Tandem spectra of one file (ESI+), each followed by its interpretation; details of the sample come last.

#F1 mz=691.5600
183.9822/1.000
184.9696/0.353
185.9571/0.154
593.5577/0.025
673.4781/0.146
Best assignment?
Likely inorganic or metal-containing ion. This scan alone may not settle the call. RT 17.2 min.

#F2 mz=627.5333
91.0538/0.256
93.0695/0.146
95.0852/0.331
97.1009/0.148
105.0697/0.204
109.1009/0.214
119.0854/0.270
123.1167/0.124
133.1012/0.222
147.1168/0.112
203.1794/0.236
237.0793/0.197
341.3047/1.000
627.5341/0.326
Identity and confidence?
Best ion formula, uncertain: C41H71O4+. RT 17.2 min.
Peaks: 91.0538 = C7H7+; 93.0695 = C7H9+; 95.0852 = C7H11+; 97.1009 = C7H13+; 105.0697 = C8H9+; 109.1009 = C8H13+; 119.0854 = C9H11+; 123.1167 = C9H15+; 133.1012 = C10H13+; 147.1168 = C11H15+; 203.1794 = C15H23+; 341.3047 = C21H41O3+; 627.5341 = precursor

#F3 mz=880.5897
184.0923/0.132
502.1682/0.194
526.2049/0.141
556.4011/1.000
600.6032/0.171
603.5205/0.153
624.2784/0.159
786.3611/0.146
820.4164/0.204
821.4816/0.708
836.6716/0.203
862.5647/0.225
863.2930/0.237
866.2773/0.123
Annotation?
Best ion formula, uncertain: C45H87NO13P+. This scan alone may not settle the call. RT 17.2 min.

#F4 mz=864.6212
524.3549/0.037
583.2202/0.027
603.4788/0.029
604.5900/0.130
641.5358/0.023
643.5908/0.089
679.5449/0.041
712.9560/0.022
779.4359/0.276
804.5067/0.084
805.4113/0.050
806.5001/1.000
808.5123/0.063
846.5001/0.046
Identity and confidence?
Best ion formula, uncertain: C46H90NO11S+. This scan alone may not settle the call. Much of the strong signal is not assigned to this ion. RT 17.3 min.

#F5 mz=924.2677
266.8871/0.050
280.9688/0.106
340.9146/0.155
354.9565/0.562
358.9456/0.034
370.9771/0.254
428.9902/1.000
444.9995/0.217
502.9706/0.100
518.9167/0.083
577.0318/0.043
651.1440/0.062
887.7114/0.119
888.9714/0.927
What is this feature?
Likely siloxane background ion. This scan alone may not settle the call. RT 17.4 min.

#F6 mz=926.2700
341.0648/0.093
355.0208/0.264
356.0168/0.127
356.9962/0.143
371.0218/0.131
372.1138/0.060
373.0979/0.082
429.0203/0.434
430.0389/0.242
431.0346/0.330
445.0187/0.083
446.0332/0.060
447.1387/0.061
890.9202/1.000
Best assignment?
Likely siloxane background ion. This scan alone may not settle the call. RT 17.4 min.

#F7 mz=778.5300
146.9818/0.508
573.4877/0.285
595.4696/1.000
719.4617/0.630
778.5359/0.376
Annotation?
Best ion formula, uncertain: C42H78NNaO8P+. Likely class: Glycerophospholipids. RT 17.4 min.
Peaks: 146.9818 = C2H5NaO4P+; 573.4877 = C37H65O4+; 719.4617 = C39H69NaO8P+; 778.5359 = precursor

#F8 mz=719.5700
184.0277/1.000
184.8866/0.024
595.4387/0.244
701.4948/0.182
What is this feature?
Probably SM 34:1;O3, C39H79N2O7P, as [M+H]+. This scan alone may not settle the call. RT 17.5 min.
Peaks: 184.0277 = C8H9O3P+•

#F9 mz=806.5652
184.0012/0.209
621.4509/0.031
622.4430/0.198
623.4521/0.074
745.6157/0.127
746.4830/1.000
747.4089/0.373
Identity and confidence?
Best ion formula, uncertain: C46H81NO8P+. This scan alone may not settle the call. RT 17.6 min.

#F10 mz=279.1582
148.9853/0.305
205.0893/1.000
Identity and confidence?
Best ion formula, uncertain: C16H23O4+. Much of the strong signal is not assigned to this ion. RT 17.6 min.

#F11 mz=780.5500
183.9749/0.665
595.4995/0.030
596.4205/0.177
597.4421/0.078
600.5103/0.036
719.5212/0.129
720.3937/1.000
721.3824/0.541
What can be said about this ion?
Best ion formula, uncertain: C44H79NO8P+. Much of the strong signal is not assigned to this ion. RT 17.7 min.

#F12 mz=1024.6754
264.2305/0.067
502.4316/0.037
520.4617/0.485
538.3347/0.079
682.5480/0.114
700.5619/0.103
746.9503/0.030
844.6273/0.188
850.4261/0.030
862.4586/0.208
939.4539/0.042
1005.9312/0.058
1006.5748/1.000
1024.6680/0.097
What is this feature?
Best ion formula, uncertain: C52H98NO18+. This scan alone may not settle the call. Much of the strong signal is not assigned to this ion. RT 17.7 min.

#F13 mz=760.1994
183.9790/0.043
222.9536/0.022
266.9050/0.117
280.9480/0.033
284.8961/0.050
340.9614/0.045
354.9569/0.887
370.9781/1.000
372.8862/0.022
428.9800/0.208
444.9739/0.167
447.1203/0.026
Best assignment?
Likely siloxane background ion. This scan alone may not settle the call. RT 17.8 min.

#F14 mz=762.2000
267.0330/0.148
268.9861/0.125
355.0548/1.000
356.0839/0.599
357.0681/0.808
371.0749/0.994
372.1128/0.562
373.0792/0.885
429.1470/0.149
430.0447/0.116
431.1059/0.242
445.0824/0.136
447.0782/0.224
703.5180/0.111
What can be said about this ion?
Likely siloxane background ion. This scan alone may not settle the call. RT 17.8 min.

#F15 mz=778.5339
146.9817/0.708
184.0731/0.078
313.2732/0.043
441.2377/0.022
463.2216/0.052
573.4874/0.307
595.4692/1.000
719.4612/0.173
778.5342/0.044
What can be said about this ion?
Best ion formula, uncertain: C42H78NNaO8P+. Likely class: Glycerophospholipids. RT 17.9 min.
Peaks: 146.9817 = C2H5NaO4P+; 313.2732 = C19H37O3+; 463.2216 = C23H37NaO6P+; 573.4874 = C37H65O4+; 719.4612 = C39H69NaO8P+; 778.5342 = precursor

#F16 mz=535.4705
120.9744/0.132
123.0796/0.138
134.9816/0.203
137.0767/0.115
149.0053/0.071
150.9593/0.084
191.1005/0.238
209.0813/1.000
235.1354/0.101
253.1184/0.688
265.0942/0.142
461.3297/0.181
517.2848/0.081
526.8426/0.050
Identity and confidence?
The ion is C34H63O4+. This scan alone may not settle the call. RT 18.0 min.

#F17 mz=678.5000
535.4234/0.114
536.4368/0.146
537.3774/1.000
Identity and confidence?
Best ion formula, uncertain: C44H69ClNO2+. This scan alone may not settle the call. RT 18.0 min.

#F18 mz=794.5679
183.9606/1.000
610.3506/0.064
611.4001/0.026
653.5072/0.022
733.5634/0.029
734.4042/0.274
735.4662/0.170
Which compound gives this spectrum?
Best ion formula, uncertain: C45H81NO8P+. This scan alone may not settle the call. Much of the strong signal is not assigned to this ion. RT 18.1 min.

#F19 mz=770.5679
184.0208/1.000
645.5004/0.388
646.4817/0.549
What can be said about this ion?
Best ion formula, uncertain: C43H81NO8P+. This scan alone may not settle the call. RT 18.1 min.

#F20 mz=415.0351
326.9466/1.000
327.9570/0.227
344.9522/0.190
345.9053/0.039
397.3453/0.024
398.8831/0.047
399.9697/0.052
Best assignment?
Likely inorganic or metal-containing ion. This scan alone may not settle the call. RT 18.5 min.

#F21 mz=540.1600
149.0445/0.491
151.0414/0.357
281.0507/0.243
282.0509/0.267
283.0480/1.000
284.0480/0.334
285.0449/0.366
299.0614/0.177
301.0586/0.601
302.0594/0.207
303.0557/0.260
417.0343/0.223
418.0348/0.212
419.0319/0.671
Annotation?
Low-mass fragments fit 149.0445 C5H9O5+. RT 18.5 min.

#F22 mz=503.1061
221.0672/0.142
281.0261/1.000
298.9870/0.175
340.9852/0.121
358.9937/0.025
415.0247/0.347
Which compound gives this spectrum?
Likely siloxane background ion. This scan alone may not settle the call. RT 18.6 min.

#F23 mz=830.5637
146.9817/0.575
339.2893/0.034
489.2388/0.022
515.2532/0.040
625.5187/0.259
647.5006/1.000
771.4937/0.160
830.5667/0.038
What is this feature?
Likely formula C46H82NO8P ([M+Na]+, ion C46H82NNaO8P+). Likely class: Glycerophospholipids. RT 18.8 min.
Peaks: 146.9817 = C2H5NaO4P+; 625.5187 = C41H69O4+; 771.4937 = C43H73NaO8P+; 830.5667 = precursor

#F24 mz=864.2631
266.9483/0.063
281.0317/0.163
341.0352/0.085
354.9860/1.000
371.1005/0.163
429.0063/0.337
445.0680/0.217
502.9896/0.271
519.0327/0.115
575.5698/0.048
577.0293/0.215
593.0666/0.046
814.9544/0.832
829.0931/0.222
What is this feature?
Likely siloxane background ion. This scan alone may not settle the call. RT 18.8 min.

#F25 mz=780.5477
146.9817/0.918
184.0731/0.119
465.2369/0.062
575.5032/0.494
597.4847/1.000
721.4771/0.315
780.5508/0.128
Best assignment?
Likely formula C42H80NO8P ([M+Na]+, ion C42H80NNaO8P+). Likely class: Glycerophospholipids. RT 19.1 min.
Peaks: 146.9817 = C2H5NaO4P+; 465.2369 = C23H39NaO6P+; 575.5032 = C37H67O4+; 721.4771 = C39H71NaO8P+; 780.5508 = precursor

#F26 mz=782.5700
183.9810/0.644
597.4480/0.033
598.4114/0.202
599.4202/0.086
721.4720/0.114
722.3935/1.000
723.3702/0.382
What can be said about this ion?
Best ion formula, uncertain: C44H81NO8P+. This scan alone may not settle the call. Much of the strong signal is not assigned to this ion. RT 19.2 min.

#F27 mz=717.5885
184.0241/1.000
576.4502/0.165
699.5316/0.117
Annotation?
Best ion formula, uncertain: C40H82N2O6P+. This scan alone may not settle the call. RT 19.3 min.

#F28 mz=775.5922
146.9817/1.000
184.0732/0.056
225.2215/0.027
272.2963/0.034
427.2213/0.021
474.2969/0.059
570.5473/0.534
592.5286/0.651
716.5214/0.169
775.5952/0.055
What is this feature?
Best ion formula, uncertain: C42H84N2O8P+. This scan alone may not settle the call. RT 19.4 min.
Peaks: 184.0732 = C5H15NO4P+; 474.2969 = C24H45NO6P+; 592.5286 = C37H70NO4+; 716.5214 = C39H75NO8P+; 775.5952 = precursor

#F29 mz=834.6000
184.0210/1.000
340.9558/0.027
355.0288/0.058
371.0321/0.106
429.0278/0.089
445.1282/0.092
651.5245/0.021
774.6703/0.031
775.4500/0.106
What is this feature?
Best ion formula, uncertain: C48H85NO8P+. This scan alone may not settle the call. RT 19.4 min.

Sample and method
Source: Homo sapiens
Mass spectrometer: LTQ Velos ETD
Method: LC-MS/MS lipidomics, positive mode
Clinical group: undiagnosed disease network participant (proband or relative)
Material: blood plasma
Study: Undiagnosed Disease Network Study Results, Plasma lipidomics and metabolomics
